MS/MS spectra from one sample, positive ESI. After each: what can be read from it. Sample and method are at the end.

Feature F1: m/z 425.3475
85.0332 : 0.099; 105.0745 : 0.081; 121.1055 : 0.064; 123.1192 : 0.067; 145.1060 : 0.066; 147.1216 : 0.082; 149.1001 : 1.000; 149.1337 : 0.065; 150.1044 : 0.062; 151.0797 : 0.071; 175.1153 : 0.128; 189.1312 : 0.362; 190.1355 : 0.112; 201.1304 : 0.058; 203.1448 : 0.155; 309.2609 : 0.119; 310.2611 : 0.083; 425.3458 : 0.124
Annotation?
Ion formula probably C29H45O2+. Some main peaks are unassigned, so the spectrum may be mixed. RT = 6.8 min

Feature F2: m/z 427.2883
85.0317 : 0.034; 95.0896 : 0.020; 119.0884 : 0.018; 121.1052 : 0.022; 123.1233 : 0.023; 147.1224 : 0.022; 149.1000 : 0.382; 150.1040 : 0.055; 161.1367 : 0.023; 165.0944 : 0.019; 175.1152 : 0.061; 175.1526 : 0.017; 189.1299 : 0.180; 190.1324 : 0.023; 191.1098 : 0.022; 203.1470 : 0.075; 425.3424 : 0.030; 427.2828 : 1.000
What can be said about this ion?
Formula candidates: C24H43O4S+ (score 0.09, explains 73%). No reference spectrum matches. RT = 6.8 min

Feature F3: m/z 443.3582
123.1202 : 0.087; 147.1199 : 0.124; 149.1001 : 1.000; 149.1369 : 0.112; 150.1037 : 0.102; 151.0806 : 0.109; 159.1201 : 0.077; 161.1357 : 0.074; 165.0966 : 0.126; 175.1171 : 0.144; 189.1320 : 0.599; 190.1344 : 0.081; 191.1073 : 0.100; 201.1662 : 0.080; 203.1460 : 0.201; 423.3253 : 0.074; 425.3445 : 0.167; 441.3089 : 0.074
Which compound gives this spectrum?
Ion formula probably C29H47O3+. A better scan would help confirm this. Some main peaks are unassigned, so the spectrum may be mixed. RT = 6.8 min

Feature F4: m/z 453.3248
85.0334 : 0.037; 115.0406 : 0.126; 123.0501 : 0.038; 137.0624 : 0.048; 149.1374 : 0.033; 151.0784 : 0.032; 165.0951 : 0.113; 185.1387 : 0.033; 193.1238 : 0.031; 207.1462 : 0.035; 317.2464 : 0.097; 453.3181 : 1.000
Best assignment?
Ion formula probably C24H46NaO6+. A better scan would help confirm this. RT = 7.0 min

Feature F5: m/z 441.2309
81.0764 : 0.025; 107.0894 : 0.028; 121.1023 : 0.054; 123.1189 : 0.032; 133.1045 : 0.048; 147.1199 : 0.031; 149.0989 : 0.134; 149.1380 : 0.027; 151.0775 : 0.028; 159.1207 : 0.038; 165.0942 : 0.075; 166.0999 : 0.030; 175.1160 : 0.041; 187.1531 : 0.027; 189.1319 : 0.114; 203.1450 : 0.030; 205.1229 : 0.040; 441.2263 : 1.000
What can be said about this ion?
Ion formula probably C24H34NaO6+. A better scan would help confirm this. RT = 7.0 min

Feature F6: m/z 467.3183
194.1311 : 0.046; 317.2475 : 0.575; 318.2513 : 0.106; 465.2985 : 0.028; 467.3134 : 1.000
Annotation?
Ion formula probably C28H44NaO4+. A better scan would help confirm this. RT = 7.3 min

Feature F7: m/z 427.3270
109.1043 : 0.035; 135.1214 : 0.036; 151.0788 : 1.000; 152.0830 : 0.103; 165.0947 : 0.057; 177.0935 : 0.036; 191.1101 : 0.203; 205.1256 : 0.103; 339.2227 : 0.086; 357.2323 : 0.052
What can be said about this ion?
Ion formula probably C28H43O3+. Some main peaks are unassigned, so the spectrum may be mixed. RT = 7.3 min

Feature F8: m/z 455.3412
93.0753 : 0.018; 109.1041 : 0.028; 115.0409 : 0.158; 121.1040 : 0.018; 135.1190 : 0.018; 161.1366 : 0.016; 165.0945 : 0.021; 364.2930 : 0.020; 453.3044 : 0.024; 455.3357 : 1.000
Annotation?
C24H48NaO6+; most likely C24H48O6 as [M+Na]+. No structure assigned. Likely class: Fatty Acyls. A better scan would help confirm this. RT = 7.4 min.
Peak formulas, by exact mass: m/z 455.3357 C24H48NaO6+ precursor | m/z 135.1190 C10H15+ | m/z 115.0409 C5H7O3+

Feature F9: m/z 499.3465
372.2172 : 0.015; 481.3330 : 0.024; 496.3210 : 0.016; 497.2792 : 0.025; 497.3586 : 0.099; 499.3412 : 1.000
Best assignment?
Ion formula probably C29H48NaO5+. A better scan would help confirm this. RT = 8.2 min

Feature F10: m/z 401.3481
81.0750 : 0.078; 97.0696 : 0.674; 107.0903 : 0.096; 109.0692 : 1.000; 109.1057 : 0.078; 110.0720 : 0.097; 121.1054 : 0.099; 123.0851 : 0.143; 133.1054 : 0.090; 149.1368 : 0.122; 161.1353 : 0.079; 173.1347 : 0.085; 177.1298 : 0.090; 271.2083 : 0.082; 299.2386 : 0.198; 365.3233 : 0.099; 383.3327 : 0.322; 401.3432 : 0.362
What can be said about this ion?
C27H45O2+; most likely C27H44O2 as [M+H]+. No structure assigned. Some main peaks are unassigned, so the spectrum may be mixed. RT = 8.2 min

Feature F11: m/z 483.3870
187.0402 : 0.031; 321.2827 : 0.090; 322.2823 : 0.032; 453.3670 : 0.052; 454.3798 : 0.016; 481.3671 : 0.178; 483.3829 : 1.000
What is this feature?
Ion formula probably C30H52NaO3+. A better scan would help confirm this. RT = 8.2 min

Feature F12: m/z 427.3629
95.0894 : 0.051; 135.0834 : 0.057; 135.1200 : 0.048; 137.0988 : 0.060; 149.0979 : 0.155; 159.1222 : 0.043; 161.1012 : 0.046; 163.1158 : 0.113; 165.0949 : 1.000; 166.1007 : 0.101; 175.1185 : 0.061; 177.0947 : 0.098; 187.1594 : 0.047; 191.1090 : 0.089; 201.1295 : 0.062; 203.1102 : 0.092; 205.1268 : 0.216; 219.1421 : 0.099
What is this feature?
Ion formula probably C29H47O2+. A better scan would help confirm this. Some main peaks are unassigned, so the spectrum may be mixed. RT = 8.3 min

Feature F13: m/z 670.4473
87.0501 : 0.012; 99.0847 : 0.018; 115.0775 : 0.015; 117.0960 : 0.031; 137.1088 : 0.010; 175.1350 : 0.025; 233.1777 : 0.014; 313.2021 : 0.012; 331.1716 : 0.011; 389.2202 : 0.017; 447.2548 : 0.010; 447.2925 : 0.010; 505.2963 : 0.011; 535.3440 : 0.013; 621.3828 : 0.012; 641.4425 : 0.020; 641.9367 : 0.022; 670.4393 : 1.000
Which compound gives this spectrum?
No formula scored well. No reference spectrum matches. RT = 8.5 min

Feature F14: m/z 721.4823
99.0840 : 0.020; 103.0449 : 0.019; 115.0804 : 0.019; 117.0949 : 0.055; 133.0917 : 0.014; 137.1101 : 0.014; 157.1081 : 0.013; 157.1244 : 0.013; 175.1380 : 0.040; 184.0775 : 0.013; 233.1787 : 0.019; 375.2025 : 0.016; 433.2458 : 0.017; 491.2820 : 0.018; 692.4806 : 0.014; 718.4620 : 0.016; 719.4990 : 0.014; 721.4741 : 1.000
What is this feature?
No formula scored well. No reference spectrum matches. RT = 8.6 min

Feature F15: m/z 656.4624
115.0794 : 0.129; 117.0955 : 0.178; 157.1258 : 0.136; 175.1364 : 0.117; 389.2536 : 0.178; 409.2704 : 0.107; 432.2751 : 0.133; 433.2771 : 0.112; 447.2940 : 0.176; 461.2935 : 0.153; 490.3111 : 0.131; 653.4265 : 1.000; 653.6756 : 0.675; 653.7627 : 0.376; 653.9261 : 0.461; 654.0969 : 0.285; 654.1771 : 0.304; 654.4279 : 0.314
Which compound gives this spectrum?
Ion formula probably C32H66NO12+. This spectrum alone may not be enough to confirm it. Some main peaks are unassigned, so the spectrum may be mixed. RT = 9.8 min

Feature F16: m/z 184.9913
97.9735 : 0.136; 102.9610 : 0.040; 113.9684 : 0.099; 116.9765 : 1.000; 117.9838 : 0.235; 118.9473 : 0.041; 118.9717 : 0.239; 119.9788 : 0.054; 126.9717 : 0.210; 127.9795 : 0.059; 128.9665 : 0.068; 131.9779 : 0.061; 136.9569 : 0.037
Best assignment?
Likely inorganic or metal-containing ion. RT = 12.3 min

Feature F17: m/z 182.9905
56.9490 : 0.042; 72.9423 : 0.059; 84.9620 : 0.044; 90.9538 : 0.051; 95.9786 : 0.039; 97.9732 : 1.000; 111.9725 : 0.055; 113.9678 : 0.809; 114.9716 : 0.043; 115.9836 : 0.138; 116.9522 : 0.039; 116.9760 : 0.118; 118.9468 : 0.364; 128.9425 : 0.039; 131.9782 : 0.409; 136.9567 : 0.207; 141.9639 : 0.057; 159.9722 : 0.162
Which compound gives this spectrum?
Likely inorganic or metal-containing ion. RT = 12.5 min

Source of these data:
Acquired on: impact
Study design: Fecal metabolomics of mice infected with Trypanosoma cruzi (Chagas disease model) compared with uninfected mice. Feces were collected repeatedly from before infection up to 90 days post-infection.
Run type: pooled QC
Method: LC-MS C18 positive ESI, maXis Impact
